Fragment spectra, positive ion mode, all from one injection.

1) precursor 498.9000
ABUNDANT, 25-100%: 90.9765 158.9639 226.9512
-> Probably not a sample metabolite as such: salt cluster ion, C7H3O10F6Na6+. tR 11.8 min.

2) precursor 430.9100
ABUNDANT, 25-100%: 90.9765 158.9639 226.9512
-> Likely inorganic or metal-containing ion. tR 11.8 min.

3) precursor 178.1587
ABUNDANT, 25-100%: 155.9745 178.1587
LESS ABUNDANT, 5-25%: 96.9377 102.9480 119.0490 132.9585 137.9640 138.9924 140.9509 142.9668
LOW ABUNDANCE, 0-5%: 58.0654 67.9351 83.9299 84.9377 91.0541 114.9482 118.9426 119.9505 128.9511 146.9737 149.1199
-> Composition C12H20N+; not identified further. This scan alone may not settle the call. tR 11.8 min.

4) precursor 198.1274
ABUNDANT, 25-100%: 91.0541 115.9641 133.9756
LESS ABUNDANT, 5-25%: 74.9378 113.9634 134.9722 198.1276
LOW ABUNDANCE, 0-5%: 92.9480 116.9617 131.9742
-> Composition C14H16N+; not identified further. Much of the strong signal is not assigned to this ion. tR 11.8 min.

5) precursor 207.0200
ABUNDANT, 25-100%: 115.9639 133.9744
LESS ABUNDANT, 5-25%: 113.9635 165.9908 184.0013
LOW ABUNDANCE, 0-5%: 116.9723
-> Likely inorganic or metal-containing ion. This scan alone may not settle the call. tR 11.9 min.

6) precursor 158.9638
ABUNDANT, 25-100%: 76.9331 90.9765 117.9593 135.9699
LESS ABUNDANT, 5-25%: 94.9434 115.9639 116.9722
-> Likely inorganic or metal-containing ion. tR 11.8 min.

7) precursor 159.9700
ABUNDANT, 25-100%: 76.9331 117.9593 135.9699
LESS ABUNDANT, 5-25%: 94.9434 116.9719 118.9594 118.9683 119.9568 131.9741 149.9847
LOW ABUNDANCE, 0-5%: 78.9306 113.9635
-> Likely inorganic or metal-containing ion. tR 11.9 min.

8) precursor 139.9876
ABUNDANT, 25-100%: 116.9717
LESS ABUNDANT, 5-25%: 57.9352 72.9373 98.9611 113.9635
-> Probably not a sample metabolite as such: nickel adduct ion, NiC4H6N2+. tR 11.9 min.

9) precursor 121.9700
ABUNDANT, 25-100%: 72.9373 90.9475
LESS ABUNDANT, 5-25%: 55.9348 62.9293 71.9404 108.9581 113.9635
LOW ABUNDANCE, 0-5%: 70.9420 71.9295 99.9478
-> Likely inorganic or metal-containing ion. tR 11.9 min.

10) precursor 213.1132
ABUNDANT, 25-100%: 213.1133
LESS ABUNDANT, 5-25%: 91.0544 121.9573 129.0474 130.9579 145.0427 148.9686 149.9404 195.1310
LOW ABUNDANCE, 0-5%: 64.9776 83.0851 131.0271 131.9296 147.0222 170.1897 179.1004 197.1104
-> Tentative composition C12H13N4+. This scan alone may not settle the call. tR 11.8 min.

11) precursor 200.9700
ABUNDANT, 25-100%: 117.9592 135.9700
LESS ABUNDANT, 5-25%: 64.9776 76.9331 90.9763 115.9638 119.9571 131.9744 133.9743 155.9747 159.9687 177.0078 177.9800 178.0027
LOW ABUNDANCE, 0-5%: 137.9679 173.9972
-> Likely inorganic or metal-containing ion. tR 11.9 min.

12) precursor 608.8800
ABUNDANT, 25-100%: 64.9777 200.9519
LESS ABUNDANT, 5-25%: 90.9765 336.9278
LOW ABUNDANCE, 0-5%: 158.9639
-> Likely inorganic or metal-containing ion. tR 11.8 min.

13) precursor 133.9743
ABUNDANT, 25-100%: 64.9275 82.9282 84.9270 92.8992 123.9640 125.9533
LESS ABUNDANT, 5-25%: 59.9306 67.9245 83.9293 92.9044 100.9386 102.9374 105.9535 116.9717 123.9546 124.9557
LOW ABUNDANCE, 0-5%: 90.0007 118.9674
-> Likely inorganic or metal-containing ion. tR 11.9 min.

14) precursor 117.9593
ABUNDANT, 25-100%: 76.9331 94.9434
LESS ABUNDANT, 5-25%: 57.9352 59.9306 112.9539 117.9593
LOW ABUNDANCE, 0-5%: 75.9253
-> Likely inorganic or metal-containing ion. tR 11.9 min.

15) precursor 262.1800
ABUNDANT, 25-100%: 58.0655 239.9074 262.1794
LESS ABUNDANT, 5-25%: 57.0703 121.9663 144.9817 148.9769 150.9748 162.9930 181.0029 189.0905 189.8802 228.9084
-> Assigned ions: 189.0905 C12H13O2+, 58.0655 C3H8N+, 57.0703 C4H9+. Tentative composition C16H24NO2+. tR 11.8 min.

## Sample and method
Sample origin: Rattus
Mass spectrometer: Q Exactive
Study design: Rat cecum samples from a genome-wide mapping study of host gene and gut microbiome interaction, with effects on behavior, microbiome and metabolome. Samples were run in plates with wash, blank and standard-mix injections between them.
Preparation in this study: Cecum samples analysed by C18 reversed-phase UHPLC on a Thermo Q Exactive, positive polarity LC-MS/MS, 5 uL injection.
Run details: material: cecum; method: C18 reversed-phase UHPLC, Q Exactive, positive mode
Dataset: SEED - Rat Cecum
